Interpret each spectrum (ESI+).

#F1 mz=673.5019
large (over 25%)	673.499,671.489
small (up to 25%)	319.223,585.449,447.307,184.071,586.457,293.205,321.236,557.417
Ion formula probably C39H70NaO7+. This scan alone may not settle the call. RT 666 s.

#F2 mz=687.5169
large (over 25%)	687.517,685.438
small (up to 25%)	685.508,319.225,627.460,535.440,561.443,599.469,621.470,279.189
Ion formula probably C40H72NaO7+. This scan alone may not settle the call. RT 681 s.

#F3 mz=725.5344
large (over 25%)	725.530 [C43H74NaO7+ precursor]
small (up to 25%)	317.208 [C18H30NaO3+],443.276 [C25H40NaO5+],637.481,445.288,319.227 [C20H31O3+],318.211,638.481,639.506,409.327 [C23H46NaO4+]
Ion C43H74NaO7+, likely [M+Na]+ of C43H74O7; structure open. Likely class: Glycerolipids. RT 687 s.

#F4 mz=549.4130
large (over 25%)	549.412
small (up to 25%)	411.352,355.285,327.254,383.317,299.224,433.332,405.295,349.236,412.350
Composition C31H58NaO6+; not identified further. This scan alone may not settle the call. RT 668 s.

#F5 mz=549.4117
large (over 25%)	549.411 [C31H58NaO6+ precursor]
small (up to 25%)	383.314,411.350,327.253 [C19H35O4+],355.284 [C21H39O4+],299.222 [C17H31O4+],349.237,155.142 [C10H19O+],183.173,405.291
Ion C31H58NaO6+, likely [M+Na]+ of C31H58O6; structure open. Likely class: Glycerolipids. RT 667 s.

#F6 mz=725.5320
large (over 25%)	725.534 [C43H74NaO7+ precursor]
small (up to 25%)	317.209,319.222 [C18H32NaO3+],443.278 [C27H39O5+],318.210,409.328 [C23H46NaO4+],637.484 [C41H65O5+],589.447 [C36H61O6+],639.501,445.288
Ion C43H74NaO7+, likely [M+Na]+ of C43H74O7; structure open. RT 689 s.

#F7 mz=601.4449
large (over 25%)	601.445 [C35H62NaO6+ precursor]
small (up to 25%)	299.221 [C17H31O4+],491.411 [C31H55O4+],407.314,155.143 [C10H19O+],429.300,321.202,513.394 [C33H53O4+],492.414,463.380
Ion formula probably C35H62NaO6+. RT 677 s.

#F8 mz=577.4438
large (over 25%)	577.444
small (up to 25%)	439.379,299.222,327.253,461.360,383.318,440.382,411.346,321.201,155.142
Ion formula probably C33H62NaO6+. This scan alone may not settle the call. RT 700 s.

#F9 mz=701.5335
large (over 25%)	701.534 [C41H74NaO7+ precursor]
small (up to 25%)	319.223 [C18H32NaO3+],613.483 [C39H65O5+],445.300,320.225,446.297,614.480,383.316 [C23H43O4+],321.239 [C18H34NaO3+],447.312
Ion formula probably C41H74NaO7+. RT 704 s.

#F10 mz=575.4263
large (over 25%)	575.428 [C33H60NaO6+ precursor]
small (up to 25%)	437.363 [C27H49O4+],459.345 [C27H48NaO4+],327.253 [C19H35O4+],438.366,293.173,271.188 [C13H28NaO4+],299.223,381.300 [C23H41O4+],375.252 [C21H36NaO4+]
Ion C33H60NaO6+, likely [M+Na]+ of C33H60O6; structure open. Likely class: Glycerolipids. This scan alone may not settle the call. RT 671 s.

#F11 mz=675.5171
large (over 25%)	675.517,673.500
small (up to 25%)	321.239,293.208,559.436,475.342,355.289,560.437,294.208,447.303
Ion formula probably C39H72NaO7+. This scan alone may not settle the call. RT 687 s.

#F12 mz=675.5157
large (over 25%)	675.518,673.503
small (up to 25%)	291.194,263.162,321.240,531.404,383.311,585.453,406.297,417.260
Ion formula probably C39H72NaO7+. This scan alone may not settle the call. RT 685 s.

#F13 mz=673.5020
large (over 25%)	673.501 [C39H70NaO7+ precursor]
small (up to 25%)	671.489,319.225,549.413,585.442,321.240 [C18H34NaO3+],557.423,586.450,293.208 [C16H30NaO3+],355.285 [C21H39O4+]
Ion formula probably C39H70NaO7+. RT 668 s.

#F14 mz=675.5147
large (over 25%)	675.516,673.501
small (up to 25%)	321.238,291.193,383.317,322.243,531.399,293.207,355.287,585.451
Ion formula probably C39H72NaO7+. This scan alone may not settle the call. RT 686 s.

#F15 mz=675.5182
large (over 25%)	675.518 [C39H72NaO7+ precursor]
small (up to 25%)	293.207,587.462 [C35H64NaO5+],321.240 [C18H34NaO3+],589.482 [C37H65O5+],421.292,419.278 [C23H40NaO5+],447.309 [C25H44NaO5+],355.283 [C21H39O4+],383.316 [C23H43O4+]
Ion formula probably C39H72NaO7+. Likely class: Glycerolipids. RT 697 s.

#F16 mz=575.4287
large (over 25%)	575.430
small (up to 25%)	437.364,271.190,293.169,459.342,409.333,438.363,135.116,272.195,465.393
Composition C33H60NaO6+; not identified further. RT 673 s.

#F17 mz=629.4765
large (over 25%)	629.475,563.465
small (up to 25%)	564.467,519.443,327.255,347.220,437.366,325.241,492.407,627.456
Ion formula probably C37H66NaO6+. RT 707 s.

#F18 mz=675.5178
large (over 25%)	675.518 [C39H72NaO7+ precursor],604.466
small (up to 25%)	293.208 [C16H30NaO3+],605.474,383.314 [C23H43O4+],495.268,673.502,663.456,587.466 [C37H63O5+],589.477 [C35H66NaO5+]
Ion formula probably C39H72NaO7+. RT 702 s.

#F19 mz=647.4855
large (over 25%)	647.486 [C37H68NaO7+ precursor]
small (up to 25%)	293.208 [C16H30NaO3+],559.436 [C35H59O5+],321.239 [C18H34NaO3+],419.276 [C23H40NaO5+],265.178 [C14H26NaO3+],560.434,608.420,447.304,294.210
Ion formula probably C37H68NaO7+. RT 668 s.

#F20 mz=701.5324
large (over 25%)	701.532 [C41H74NaO7+ precursor]
small (up to 25%)	319.224 [C18H32NaO3+],613.476,445.292 [C25H42NaO5+],293.208 [C16H30NaO3+],563.465,320.228,614.485 [C37H67NaO5+•],615.494 [C37H68NaO5+],630.474
Ion formula probably C41H74NaO7+. RT 707 s.

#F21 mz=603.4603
large (over 25%)	603.461 [C35H64NaO6+ precursor]
small (up to 25%)	299.222 [C17H31O4+],465.393 [C29H53O4+],321.202 [C17H30NaO4+],437.361,487.375 [C29H52NaO4+],459.346,127.110,466.395,409.333
Ion formula probably C35H64NaO6+. RT 702 s.

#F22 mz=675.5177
large (over 25%)	675.517 [C39H72NaO7+ precursor]
small (up to 25%)	673.502,293.209 [C16H30NaO3+],321.240 [C18H34NaO3+],447.310,559.434 [C33H60NaO5+],587.466 [C37H63O5+],383.315 [C23H43O4+],560.436,355.284 [C21H39O4+]
Composition C39H72NaO7+; not identified further. RT 689 s.

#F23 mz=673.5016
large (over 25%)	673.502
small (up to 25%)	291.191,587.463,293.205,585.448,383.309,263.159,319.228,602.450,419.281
Ion formula probably C39H70NaO7+. This scan alone may not settle the call. RT 683 s.

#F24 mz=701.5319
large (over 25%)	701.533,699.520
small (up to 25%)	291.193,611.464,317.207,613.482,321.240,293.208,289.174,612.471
Ion formula probably C41H74NaO7+. This scan alone may not settle the call. RT 691 s.

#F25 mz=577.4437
large (over 25%)	577.444 [C33H62NaO6+ precursor]
small (up to 25%)	383.317,411.345,355.284 [C21H39O4+],327.254,439.379 [C27H51O4+],405.296 [C23H42NaO4+],155.143 [C10H19O+],349.233 [C19H34NaO4+],433.327 [C25H46NaO4+]
Composition C33H62NaO6+; not identified further. RT 697 s.

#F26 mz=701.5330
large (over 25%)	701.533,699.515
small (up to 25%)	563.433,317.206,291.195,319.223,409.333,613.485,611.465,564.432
Ion formula probably C41H74NaO7+. This scan alone may not settle the call. RT 689 s.

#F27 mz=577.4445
large (over 25%)	577.444 [C33H62NaO6+ precursor]
small (up to 25%)	467.410 [C29H55O4+],299.221 [C17H31O4+],468.415,489.391,383.315 [C23H43O4+],321.204 [C17H30NaO4+],355.282,327.252 [C19H35O4+],155.141
Ion formula probably C33H62NaO6+. RT 704 s.

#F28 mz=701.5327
large (over 25%)	701.533 [C41H74NaO7+ precursor]
small (up to 25%)	293.209 [C16H30NaO3+],699.519,613.482,419.277,319.222,294.210,321.240 [C18H34NaO3+],409.333,614.486
Ion formula probably C41H74NaO7+. RT 694 s.

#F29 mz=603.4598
large (over 25%)	603.459 [C35H64NaO6+ precursor]
small (up to 25%)	465.394 [C29H53O4+],299.220,437.363 [C27H49O4+],487.378,459.342 [C27H48NaO4+],321.203 [C17H30NaO4+],466.398,381.299 [C23H41O4+],438.364
Ion formula probably C35H64NaO6+. RT 701 s.

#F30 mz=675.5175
large (over 25%)	675.517 [C39H72NaO7+ precursor]
small (up to 25%)	293.209 [C16H30NaO3+],604.468,587.465,321.241,383.317 [C23H43O4+],265.179 [C16H25O3+],419.274,405.291,447.308 [C25H44NaO5+]
Ion formula probably C39H72NaO7+. RT 701 s.

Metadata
Source given for the study: food metagenome
Acquired on: maXis
Material: cow milk
Extract: ethanol
Method: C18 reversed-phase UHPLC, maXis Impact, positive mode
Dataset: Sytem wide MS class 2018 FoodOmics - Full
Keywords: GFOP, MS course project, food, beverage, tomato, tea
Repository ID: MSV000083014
